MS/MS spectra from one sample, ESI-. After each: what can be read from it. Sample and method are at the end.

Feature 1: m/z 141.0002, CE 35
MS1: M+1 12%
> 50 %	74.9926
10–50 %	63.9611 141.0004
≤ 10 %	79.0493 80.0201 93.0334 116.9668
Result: Reads as inorganic or metal-containing ion. A better scan would help confirm this. Eluted at 237 s.

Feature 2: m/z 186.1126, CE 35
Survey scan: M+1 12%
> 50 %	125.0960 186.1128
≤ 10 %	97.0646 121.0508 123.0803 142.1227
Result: Best ion formula, uncertain: C9H16NO3-. A better scan would help confirm this. Eluted at 240 s.

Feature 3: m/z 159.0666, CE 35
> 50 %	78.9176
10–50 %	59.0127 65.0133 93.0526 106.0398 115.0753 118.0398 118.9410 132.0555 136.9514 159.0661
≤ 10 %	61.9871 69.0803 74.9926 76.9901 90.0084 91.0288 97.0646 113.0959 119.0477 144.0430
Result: Best ion formula, uncertain: C8H7N4-. A better scan would help confirm this. The spectrum may be mixed. Eluted at 241 s.

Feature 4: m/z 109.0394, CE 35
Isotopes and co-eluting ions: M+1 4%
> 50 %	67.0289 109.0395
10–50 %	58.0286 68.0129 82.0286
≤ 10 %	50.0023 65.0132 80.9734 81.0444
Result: Mass differences fit HCN to 82.0286, C2H2O to 67.0289. No formula scored well. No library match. Eluted at 242 s.

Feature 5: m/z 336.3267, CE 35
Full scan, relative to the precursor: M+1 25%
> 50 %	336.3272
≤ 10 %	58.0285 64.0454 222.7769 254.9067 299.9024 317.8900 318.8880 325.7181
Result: Best ion formula, uncertain: C22H42NO-. A better scan would help confirm this. Eluted at 243 s.

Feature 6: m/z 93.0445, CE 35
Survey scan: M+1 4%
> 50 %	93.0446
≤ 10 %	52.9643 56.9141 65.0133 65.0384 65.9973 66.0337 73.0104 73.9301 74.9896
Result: Mass differences fit HCN to 66.0337, C2H4 to 65.0133. No formula scored well. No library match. Eluted at 244 s.

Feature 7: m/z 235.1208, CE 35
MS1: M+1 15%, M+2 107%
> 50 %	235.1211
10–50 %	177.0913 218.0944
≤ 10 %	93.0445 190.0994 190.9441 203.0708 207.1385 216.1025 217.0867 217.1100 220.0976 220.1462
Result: Mass differences fit NH3 to 218.0944, H2O to 217.1100. No formula scored well. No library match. Eluted at 246 s.

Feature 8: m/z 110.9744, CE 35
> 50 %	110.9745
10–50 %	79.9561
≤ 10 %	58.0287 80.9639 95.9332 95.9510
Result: Reads as inorganic or metal-containing ion. Eluted at 252 s.

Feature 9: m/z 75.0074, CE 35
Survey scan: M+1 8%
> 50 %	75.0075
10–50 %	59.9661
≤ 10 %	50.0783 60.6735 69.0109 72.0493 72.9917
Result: Reads as inorganic or metal-containing ion. A better scan would help confirm this. Eluted at 256 s.

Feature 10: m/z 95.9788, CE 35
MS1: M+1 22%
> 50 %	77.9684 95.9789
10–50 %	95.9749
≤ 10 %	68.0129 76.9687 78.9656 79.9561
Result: Reads as inorganic or metal-containing ion. Eluted at 259 s.

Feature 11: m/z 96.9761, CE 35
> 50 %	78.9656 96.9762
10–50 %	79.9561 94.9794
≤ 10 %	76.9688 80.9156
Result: Reads as inorganic or metal-containing ion. The spectrum may be mixed. Eluted at 259 s.

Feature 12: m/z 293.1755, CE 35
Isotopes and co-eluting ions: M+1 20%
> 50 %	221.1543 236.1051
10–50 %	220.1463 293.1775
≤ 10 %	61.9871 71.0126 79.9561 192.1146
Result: Composition C17H25O4-; not identified further. A better scan would help confirm this. Eluted at 264 s.

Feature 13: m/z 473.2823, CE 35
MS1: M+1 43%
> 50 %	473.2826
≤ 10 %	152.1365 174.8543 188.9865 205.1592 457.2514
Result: Ion C28H42O4P-, likely [M-H]- of C28H43O4P; structure open. Eluted at 265 s.

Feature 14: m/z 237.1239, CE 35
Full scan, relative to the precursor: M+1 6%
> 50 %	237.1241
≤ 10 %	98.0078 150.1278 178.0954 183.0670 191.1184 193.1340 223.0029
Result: Composition C12H17N2O3-; not identified further. A better scan would help confirm this. Eluted at 272 s.

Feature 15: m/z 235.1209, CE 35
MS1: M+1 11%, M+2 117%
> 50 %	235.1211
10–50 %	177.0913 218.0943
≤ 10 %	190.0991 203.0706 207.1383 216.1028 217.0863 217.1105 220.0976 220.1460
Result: Mass differences fit NH3 to 218.0943, H2O to 217.1105. No formula scored well. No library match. Eluted at 275 s.

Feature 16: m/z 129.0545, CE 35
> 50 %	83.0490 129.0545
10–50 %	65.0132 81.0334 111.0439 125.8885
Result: Mass differences fit H2O to 111.0439, CH2O2 to 83.0490. No formula scored well. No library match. Eluted at 277 s.

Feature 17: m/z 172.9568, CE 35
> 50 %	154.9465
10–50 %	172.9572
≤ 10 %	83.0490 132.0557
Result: Mass differences fit H2O to 154.9465. Formula candidates: C7H3Cl2O- (score 0.33, explains 26%). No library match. Eluted at 278 s.

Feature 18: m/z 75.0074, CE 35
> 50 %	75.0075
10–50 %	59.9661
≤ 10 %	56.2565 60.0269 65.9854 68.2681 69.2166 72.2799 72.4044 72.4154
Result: Reads as inorganic or metal-containing ion. A better scan would help confirm this. Eluted at 279 s.

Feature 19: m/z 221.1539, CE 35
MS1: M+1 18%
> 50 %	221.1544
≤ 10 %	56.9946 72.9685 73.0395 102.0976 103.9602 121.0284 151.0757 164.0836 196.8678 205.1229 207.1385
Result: Best ion formula, uncertain: C14H21O2-. A better scan would help confirm this. Eluted at 285 s.

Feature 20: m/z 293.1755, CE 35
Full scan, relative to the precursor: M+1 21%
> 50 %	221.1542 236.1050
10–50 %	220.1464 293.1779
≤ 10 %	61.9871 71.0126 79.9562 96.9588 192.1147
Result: Composition C17H25O4-; not identified further. A better scan would help confirm this. Eluted at 286 s.

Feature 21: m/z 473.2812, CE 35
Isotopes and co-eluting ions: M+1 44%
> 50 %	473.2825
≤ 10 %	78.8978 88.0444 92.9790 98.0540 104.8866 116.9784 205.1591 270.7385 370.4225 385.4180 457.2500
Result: Best ion formula, uncertain: C28H42O4P-. A better scan would help confirm this. Eluted at 286 s.

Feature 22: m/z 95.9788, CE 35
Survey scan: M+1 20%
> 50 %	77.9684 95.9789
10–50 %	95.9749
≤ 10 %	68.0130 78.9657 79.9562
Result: Reads as inorganic or metal-containing ion. Eluted at 288 s.

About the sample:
Instrument: Q Exactive
Time: 48 hours
Dose: 90 nM
Material: marine particulate matter on filter
Method: HILIC negative mode DDA
Latitude and longitude as deposited: 48.15 N, 123.01 W
Treatment: 13C7,15N-labelled homarine
Setting: Puget Sound seawater, 8 m depth, summer
Project: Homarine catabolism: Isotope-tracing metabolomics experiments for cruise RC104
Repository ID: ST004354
